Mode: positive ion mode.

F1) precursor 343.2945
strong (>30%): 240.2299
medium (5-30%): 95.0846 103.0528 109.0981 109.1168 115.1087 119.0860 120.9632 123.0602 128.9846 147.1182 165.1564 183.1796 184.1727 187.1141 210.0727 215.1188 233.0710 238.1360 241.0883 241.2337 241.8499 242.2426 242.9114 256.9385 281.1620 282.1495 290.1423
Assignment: Ion formula C19H39N2O3+; adduct and structure open. RT 5.5 min.

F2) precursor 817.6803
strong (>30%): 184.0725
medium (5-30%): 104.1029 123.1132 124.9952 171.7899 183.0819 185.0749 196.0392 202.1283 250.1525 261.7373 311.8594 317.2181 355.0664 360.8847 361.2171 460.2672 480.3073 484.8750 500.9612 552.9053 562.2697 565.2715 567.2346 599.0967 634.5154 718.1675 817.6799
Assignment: Probably PC O-38:2, C46H90NO7P, as [M+NH4]+. Estimated probability 0.74. RT 6.5 min.
Fragment ions: 817.6799 C46H94N2O7P+ (precursor); 634.5154 C35H73NO6P+; 480.3073 C23H47NO7P+

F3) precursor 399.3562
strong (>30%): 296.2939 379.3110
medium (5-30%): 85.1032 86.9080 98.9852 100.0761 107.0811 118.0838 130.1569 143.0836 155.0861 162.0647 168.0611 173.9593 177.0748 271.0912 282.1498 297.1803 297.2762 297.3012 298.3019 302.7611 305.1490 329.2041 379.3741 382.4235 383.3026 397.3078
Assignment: Small ions: 155.0861 C12H11+, 107.0811 C3H11N2O2+, 100.0761 C5H10NO+. No formula scored well. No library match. RT 6.9 min.

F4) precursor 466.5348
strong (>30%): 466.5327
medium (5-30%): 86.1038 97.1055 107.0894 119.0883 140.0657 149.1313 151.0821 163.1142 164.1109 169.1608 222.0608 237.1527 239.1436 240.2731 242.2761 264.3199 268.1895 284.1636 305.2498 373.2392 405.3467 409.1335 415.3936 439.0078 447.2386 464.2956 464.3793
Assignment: Ion formula probably C32H68N+. RT 8.6 min.

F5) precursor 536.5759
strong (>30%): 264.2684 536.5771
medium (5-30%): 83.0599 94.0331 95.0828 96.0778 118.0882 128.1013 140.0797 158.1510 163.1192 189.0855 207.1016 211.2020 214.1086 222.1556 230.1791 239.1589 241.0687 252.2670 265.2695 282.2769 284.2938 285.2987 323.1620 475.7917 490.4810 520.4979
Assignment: Ion formula probably C36H74NO+. RT 9.1 min.

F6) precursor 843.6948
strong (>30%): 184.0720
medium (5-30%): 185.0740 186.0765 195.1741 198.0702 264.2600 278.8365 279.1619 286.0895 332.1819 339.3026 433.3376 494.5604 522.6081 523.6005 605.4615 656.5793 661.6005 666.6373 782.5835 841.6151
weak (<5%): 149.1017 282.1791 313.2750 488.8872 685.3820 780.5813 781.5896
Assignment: Probably PC O-40:3, C48H92NO7P, as [M+NH4]+. Estimated probability 0.74. RT 9.5 min.
Fragment ions: 666.6373 C42H84NO4+; 605.4615 C32H66N2O6P+; 339.3026 C25H39+; 332.1819 C12H31NO7P+; 195.1741 C13H23O+

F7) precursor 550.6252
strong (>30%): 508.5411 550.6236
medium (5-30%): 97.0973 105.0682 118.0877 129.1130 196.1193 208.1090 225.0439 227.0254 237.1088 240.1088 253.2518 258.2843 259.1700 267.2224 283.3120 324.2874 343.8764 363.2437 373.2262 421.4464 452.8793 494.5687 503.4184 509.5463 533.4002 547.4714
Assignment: Ion formula probably C38H80N+. A better scan would help confirm this. Some main peaks are unassigned, so the spectrum may be mixed. RT 9.6 min.

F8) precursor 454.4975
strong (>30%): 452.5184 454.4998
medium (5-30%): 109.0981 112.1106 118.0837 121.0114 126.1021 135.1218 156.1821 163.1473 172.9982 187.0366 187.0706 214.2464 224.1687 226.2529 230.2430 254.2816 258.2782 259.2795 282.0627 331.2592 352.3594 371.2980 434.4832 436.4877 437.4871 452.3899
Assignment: Ion formula C30H64NO+; adduct and structure open. A better scan would help confirm this. RT 11.0 min.

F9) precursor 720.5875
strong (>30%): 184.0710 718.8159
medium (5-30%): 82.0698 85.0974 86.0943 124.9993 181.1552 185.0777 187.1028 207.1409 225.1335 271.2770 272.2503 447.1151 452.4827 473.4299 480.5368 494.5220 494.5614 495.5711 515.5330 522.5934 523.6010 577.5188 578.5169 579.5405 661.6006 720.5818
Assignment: Ion formula probably C40H83NO7P+. RT 11.9 min.

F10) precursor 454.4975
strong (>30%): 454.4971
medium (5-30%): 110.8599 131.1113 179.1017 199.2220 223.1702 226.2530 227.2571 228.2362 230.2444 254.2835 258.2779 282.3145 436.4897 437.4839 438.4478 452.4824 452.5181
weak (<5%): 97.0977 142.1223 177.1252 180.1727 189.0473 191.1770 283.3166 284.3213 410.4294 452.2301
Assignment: Ion formula probably C30H64NO+. RT 12.1 min.

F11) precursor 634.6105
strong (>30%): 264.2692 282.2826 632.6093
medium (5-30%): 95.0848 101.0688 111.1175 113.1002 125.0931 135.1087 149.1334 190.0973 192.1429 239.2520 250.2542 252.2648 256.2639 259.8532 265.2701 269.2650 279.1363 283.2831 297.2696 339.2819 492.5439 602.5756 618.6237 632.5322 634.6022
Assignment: Ion formula probably C41H80NO3+. Some main peaks are unassigned, so the spectrum may be mixed. RT 12.1 min.

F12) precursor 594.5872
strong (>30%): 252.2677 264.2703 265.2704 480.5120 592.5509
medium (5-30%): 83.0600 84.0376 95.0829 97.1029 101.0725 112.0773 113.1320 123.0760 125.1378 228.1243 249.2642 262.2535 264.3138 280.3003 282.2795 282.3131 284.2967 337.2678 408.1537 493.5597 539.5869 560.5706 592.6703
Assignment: Small ions: 113.1320 C8H17+, 83.0600 C4H7N2+. No formula scored well. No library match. RT 12.4 min.

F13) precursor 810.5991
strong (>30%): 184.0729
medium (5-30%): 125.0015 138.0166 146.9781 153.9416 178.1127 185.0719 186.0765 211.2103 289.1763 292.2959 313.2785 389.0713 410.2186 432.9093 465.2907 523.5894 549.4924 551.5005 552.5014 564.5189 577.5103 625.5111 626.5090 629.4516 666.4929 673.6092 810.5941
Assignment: Probably PC 38:4, C46H84NO8P, as [M+H]+. Estimated probability 0.81. RT 13.3 min.
Fragment ions: 810.5941 C46H85NO8P+ (precursor); 673.6092 C44H81O4+; 629.4516 C35H66O7P+; 626.5090 C33H73NO7P+; 551.5005 C35H67O4+

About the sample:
Species named by the depositors: Pseudomonas aeruginosa group
MS platform: maXis
This injection: setting: pH 7.5; material: sputum culture in artificial CF medium
Dataset: WinCF pH Experiments
